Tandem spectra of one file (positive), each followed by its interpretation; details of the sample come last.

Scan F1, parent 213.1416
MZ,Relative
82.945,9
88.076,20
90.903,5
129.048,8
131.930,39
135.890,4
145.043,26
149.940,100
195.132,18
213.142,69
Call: Precursor loses H2O to 195.132. Formula: undetermined. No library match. Retention time: 1.3 min.

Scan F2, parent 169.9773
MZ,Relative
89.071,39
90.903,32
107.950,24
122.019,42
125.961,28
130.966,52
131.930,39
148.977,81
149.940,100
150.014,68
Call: Likely inorganic or metal-containing ion. Estimated probability 0.80. Retention time: 1.2 min.

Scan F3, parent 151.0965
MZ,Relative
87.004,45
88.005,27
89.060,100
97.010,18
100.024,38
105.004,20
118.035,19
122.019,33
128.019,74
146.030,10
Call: [M+H]+ of C6H14O4; a weak lead is Triethylene glycol, OCCOCCOCCO or something close to it. Some main peaks are unassigned, so the spectrum may be mixed. Retention time: 1.2 min.

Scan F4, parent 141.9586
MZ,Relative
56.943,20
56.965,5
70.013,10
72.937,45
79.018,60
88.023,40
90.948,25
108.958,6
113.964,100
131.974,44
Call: Likely inorganic or metal-containing ion. Estimated probability 0.80. Retention time: 1.2 min.

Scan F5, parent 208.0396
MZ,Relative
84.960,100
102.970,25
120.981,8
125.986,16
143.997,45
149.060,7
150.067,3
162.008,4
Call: Reads as calcium adduct ion (CaC7H10N3O2+). Estimated probability 0.80. Retention time: 1.3 min.

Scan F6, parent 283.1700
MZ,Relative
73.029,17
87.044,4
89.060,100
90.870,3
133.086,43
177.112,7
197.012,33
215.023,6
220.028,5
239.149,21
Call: Low-mass fragments fit 133.086 C6H13O3+, 89.060 C4H9O2+, 73.029 C3H5O2+. Possible markers: 133.086 (polyethylene glycol unit), 89.060 (polyethylene glycol unit). Formula: undetermined. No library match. Retention time: 1.2 min.

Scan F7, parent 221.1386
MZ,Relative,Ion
58.066,8,
59.050,83,C3H7O+
87.044,100,C4H7O2+
90.977,36,
111.969,6,
117.092,5,C6H13O2+
119.050,5,C8H7O+
174.988,5,
178.123,7,
197.013,7,
Call: Tentative composition C10H21O5+. Another ion of the same compound would help confirm this. Estimated probability 0.73. Retention time: 1.3 min.

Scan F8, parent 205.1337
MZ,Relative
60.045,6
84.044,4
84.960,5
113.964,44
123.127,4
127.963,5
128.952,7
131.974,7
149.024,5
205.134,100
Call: Low-mass fragments fit 84.044 C4H6NO+, 60.045 C2H6NO+. Formula: undetermined. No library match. Retention time: 1.3 min.

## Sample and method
Mass spectrometer: Q Exactive
Sample: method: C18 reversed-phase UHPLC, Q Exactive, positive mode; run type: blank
Title: EMP 500 Metabolomics
MassIVE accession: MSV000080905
